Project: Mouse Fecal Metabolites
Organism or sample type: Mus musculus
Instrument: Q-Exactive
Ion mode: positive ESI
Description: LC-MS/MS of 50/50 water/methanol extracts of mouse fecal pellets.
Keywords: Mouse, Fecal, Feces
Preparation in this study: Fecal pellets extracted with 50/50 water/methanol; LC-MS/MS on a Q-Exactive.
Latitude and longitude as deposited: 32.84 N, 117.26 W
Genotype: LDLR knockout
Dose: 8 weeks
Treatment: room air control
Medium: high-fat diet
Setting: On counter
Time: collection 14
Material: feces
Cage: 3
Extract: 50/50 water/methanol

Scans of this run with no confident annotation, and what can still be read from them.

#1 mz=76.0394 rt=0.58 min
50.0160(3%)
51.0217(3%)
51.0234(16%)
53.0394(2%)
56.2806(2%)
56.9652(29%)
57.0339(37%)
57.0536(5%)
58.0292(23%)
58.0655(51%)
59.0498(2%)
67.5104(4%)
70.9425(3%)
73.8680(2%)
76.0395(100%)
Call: Composition C2H6NO2+; not identified further.

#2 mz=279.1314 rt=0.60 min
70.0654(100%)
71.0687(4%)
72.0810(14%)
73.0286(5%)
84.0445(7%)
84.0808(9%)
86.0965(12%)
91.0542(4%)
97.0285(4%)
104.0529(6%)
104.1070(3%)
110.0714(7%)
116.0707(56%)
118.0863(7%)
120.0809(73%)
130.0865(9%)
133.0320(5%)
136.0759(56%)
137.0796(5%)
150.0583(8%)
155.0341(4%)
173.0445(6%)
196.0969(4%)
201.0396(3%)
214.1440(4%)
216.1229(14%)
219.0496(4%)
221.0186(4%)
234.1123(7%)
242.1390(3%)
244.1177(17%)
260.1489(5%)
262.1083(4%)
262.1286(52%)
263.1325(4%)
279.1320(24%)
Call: By mass alone: 120.0809 C8H10N+, 118.0863 C5H12NO2+, 116.0707 C5H10NO2+, 86.0965 C5H12N+, 84.0808 C5H10N+, 84.0445 C4H6NO+, 73.0286 C3H5O2+, 72.0810 C4H10N+, 70.0654 C4H8N+. Commonly read as 120.0809 (phenylalanine immonium), 70.0654 (proline immonium), though other structures fit. Formula candidates: C9H19N4O6+, score 0.26. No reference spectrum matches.

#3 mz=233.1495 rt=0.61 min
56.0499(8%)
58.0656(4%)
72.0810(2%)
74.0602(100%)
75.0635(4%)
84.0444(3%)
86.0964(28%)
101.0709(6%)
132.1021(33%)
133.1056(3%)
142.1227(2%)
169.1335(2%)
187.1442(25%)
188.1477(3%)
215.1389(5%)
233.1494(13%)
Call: Ion C10H21N2O4+, likely [M+H]+ of C10H20N2O4; structure open.
Possible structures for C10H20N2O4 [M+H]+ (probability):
30% Threonylleucine, CC(C)CC(NC(=O)C(N)C(C)O)C(=O)O
10% Thr-Ile, CCC(C)C(NC(=O)C(N)C(C)O)C(=O)O
60% other
Peak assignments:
233.1494 precursor
215.1389 C10H19N2O3+ loss of H2O
187.1442 C9H19N2O2+ loss of CH2O2
132.1021 C6H14NO2+
101.0709 C4H9N2O+
86.0964 C5H12N+
74.0602 C3H8NO+
56.0499 C3H6N+

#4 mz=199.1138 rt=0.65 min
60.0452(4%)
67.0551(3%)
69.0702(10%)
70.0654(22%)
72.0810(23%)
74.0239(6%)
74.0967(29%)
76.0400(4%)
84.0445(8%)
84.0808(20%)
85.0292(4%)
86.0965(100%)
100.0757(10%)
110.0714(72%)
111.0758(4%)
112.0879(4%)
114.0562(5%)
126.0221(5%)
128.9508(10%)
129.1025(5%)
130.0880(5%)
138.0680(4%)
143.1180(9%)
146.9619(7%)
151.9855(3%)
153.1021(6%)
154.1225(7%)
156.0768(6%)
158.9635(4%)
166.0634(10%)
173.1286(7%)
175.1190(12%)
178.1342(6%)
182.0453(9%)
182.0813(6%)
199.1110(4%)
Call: By mass alone: 69.0702 C5H9+. Formula: undetermined. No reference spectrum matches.

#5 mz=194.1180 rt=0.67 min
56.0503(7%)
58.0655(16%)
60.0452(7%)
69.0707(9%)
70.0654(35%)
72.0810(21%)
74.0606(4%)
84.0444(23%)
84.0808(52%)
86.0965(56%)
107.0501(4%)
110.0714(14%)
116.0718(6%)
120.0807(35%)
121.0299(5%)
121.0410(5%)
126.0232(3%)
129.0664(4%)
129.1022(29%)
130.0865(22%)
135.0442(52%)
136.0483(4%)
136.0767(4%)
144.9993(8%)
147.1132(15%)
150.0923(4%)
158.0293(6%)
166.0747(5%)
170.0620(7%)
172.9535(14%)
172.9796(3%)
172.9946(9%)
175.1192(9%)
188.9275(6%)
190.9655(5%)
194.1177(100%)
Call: Ion C11H16NO2+, likely [M+H]+ of C11H15NO2; structure open. A better scan would help confirm this.
Peak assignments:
194.1177 precursor
150.0923 C9H12NO+ loss of C2H4O
136.0767 C8H10NO+ loss of C3H6O
135.0442 C8H7O2+ loss of C3H9N
130.0865 C6H12NO2+ loss of C5H4
120.0807 C8H10N+ loss of C3H6O2
116.0718 C5H10NO2+ loss of C6H6
107.0501 C7H7O+ loss of C4H9NO
86.0965 C5H12N+
84.0808 C5H10N+
84.0444 C4H6NO+
74.0606 C3H8NO+
72.0810 C4H10N+
70.0654 C4H8N+
69.0707 C5H9+
60.0452 C2H6NO+
58.0655 C3H8N+
56.0503 C3H6N+

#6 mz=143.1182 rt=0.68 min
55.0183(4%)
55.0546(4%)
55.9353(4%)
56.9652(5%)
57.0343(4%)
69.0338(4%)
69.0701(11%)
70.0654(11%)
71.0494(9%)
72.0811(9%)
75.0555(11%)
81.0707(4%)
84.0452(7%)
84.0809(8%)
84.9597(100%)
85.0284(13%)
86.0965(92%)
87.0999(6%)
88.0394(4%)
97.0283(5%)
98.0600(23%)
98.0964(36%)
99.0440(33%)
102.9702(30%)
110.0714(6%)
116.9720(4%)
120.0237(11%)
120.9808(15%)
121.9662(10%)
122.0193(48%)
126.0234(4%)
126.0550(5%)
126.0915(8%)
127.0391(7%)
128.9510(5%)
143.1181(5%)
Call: Best ion formula, uncertain: C7H15N2O+. Some main peaks are unassigned, so the spectrum may be mixed.

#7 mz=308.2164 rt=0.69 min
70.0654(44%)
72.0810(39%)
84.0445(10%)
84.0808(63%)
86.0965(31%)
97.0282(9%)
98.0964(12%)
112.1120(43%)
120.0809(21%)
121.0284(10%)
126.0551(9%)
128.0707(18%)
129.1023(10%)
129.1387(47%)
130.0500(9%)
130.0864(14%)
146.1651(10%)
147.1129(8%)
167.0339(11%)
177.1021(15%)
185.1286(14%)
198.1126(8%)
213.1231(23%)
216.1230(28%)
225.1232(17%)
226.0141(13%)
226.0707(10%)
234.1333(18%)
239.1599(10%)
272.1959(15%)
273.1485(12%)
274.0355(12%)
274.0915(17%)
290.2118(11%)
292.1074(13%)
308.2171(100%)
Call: Best ion formula, uncertain: C13H30N3O5+.
Possible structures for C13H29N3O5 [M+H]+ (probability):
12% NCCCNCCCCNCC(=O)C(O)C(O)C(O)CO (in silico)
88% other
Peak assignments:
308.2171 precursor
272.1959 C13H26N3O3+ loss of 2 H2O
239.1599 C9H23N2O5+ loss of C4H7N
234.1333 C10H20NO5+ loss of C3H10N2
216.1230 C10H18NO4+ loss of C3H12N2O
213.1231 C10H17N2O3+ loss of C3H13NO2
198.1126 C10H16NO3+
177.1021 C10H13N2O+
167.0339 C8H7O4+
147.1129 C6H15N2O2+
146.1651 C7H20N3+
130.0864 C6H12NO2+
130.0500 C5H8NO3+
129.1387 C7H17N2+
129.1023 C6H13N2O+
128.0707 C6H10NO2+
126.0551 C6H8NO2+
121.0284 C7H5O2+
120.0809 C8H10N+
112.1120 C7H14N+
98.0964 C6H12N+
97.0282 C5H5O2+
86.0965 C5H12N+
84.0808 C5H10N+
84.0445 C4H6NO+
72.0810 C4H10N+
70.0654 C4H8N+

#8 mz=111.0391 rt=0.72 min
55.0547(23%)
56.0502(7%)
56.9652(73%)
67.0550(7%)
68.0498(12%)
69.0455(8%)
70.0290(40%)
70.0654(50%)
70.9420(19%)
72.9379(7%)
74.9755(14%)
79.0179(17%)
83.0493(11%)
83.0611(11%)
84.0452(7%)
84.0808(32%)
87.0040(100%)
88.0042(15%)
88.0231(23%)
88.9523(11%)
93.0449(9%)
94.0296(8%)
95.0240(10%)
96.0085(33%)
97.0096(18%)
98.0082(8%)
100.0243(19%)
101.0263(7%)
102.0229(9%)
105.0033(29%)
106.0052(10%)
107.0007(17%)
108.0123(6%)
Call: Formula: undetermined. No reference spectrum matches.

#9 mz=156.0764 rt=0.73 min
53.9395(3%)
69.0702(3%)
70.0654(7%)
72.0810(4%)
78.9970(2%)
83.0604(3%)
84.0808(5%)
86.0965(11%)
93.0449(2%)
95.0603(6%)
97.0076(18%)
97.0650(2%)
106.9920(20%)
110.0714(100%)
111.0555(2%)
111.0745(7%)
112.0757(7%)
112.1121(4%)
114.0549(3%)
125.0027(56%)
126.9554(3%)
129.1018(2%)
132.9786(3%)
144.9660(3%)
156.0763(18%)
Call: [M+H]+ of C6H9N3O2, probably histidine, NC(Cc1c[nH]cn1)C(=O)O.

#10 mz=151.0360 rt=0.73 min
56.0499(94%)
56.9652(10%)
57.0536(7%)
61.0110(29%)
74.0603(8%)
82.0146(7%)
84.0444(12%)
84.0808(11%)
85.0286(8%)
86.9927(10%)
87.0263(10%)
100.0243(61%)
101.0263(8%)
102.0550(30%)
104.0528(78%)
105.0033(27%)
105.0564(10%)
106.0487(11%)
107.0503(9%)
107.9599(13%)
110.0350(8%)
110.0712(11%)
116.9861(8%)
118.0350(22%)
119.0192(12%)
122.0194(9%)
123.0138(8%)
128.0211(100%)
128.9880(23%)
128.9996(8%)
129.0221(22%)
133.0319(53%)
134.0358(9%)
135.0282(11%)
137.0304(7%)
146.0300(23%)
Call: Probably not a sample metabolite as such: magnesium adduct ion, MgC5H7N2O2+. A better scan would help confirm this.

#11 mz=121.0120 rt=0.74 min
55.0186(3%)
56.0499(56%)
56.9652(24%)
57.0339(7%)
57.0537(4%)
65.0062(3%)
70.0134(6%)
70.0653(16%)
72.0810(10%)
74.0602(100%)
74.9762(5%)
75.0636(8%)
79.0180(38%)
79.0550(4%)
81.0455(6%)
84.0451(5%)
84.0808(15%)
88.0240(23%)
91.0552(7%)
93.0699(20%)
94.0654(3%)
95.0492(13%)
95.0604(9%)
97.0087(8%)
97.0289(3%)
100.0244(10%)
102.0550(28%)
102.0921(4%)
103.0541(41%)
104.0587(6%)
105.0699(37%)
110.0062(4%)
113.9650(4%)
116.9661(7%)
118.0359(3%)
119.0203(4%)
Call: Formula: undetermined. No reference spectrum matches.

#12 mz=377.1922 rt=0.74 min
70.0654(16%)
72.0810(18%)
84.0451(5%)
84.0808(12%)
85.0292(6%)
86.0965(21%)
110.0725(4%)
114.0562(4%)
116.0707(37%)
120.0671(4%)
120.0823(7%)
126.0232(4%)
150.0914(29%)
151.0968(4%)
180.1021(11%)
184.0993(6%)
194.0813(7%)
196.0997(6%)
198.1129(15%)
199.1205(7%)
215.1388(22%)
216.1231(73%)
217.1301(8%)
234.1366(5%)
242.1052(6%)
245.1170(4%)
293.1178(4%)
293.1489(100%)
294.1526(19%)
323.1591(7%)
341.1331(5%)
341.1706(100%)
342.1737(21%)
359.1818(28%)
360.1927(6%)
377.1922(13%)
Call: Ion C16H29N2O8+, likely [M+H]+ of C16H28N2O8; structure open.
Possible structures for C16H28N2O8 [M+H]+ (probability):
9% CC(C)C(NCC(=O)C(O)C(O)C(O)CO)C(=O)N1CCCC1C(=O)O (in silico)
5% CC(C)C(NCC1(O)OC(CO)C(O)C1O)C(=O)N1CCCC1C(=O)O (in silico)
86% other
Peak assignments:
377.1922 precursor
359.1818 C16H27N2O7+ loss of H2O
341.1706 C16H25N2O6+ loss of 2 H2O
323.1591 C16H23N2O5+ loss of 3 H2O
293.1489 C15H21N2O4+ loss of CH8O4
245.1170 C15H17O3+
216.1231 C10H18NO4+
215.1388 C10H19N2O3+
198.1129 C10H16NO3+
194.0813 C10H12NO3+
180.1021 C10H14NO2+
150.0914 C9H12NO+
116.0707 C5H10NO2+
114.0562 C5H8NO2+
86.0965 C5H12N+
85.0292 C4H5O2+
84.0808 C5H10N+
84.0451 C4H6NO+
72.0810 C4H10N+
70.0654 C4H8N+

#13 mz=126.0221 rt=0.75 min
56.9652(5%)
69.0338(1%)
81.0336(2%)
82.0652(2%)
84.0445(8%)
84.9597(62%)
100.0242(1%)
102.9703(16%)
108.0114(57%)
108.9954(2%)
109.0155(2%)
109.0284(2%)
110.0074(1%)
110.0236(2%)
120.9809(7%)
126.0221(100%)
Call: Composition C2H8NO3S+; not identified further.

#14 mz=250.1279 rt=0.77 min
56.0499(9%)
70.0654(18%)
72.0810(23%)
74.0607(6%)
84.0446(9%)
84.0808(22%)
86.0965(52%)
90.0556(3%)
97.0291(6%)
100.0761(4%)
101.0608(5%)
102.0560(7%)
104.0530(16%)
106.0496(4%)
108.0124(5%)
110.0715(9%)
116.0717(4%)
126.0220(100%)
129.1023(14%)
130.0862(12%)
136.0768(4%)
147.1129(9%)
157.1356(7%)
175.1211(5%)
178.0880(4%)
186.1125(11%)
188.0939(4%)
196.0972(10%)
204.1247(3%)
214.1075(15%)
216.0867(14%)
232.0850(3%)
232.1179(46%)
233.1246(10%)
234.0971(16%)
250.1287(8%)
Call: Ion C10H20NO6+, likely [M+H]+ of C10H19NO6; structure open.
Possible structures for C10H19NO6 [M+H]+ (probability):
8% CC(C)C(NCC(=O)C(O)C(O)CO)C(=O)O
5% Conagenin, CC(O)C(C)C(O)C(=O)NC(C)(CO)C(=O)O
87% other
Peak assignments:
250.1287 precursor
234.0971 C9H16NO6+ loss of CH4
232.1179 C10H18NO5+ loss of H2O
216.0867 C9H14NO5+ loss of CH6O
214.1075 C10H16NO4+ loss of 2 H2O
196.0972 C10H14NO3+ loss of 3 H2O
186.1125 C9H16NO3+ loss of CH2O2 + H2O
130.0862 C6H12NO2+
116.0717 C5H10NO2+
102.0560 C4H8NO2+
101.0608 C5H9O2+
97.0291 C5H5O2+
86.0965 C5H12N+
84.0808 C5H10N+
84.0446 C4H6NO+
74.0607 C3H8NO+
72.0810 C4H10N+
70.0654 C4H8N+
56.0499 C3H6N+

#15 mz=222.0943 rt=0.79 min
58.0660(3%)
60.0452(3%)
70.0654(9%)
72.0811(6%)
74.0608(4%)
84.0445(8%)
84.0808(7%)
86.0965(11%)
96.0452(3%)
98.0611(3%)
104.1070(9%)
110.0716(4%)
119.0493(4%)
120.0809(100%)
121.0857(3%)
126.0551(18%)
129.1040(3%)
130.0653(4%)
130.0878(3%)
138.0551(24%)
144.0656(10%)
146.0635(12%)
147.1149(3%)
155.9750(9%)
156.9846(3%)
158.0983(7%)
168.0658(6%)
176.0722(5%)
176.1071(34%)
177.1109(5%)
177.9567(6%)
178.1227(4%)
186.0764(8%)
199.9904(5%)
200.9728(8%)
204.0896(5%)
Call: By mass alone: 120.0809 C8H10N+, 84.0808 C5H10N+, 84.0445 C4H6NO+, 72.0811 C4H10N+, 70.0654 C4H8N+. Commonly read as 120.0809 (phenylalanine immonium), though other structures fit. Formula candidates: C12H16NOS+, score 0.24. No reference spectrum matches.

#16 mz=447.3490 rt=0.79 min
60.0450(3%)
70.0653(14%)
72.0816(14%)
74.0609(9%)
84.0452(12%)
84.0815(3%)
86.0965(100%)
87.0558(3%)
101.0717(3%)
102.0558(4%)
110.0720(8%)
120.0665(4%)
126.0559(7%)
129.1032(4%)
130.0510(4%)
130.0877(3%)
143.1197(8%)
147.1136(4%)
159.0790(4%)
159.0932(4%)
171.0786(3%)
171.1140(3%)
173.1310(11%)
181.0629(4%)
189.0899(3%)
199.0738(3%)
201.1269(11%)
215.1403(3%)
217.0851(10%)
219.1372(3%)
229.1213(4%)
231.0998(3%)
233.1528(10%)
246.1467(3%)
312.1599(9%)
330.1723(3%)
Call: By mass alone: 126.0559 C6H8NO2+, 86.0965 C5H12N+, 84.0452 C4H6NO+, 74.0609 C3H8NO+, 72.0816 C4H10N+, 70.0653 C4H8N+. Commonly read as 86.0965 (leucine or isoleucine immonium), though other structures fit. Formula: undetermined. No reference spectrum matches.
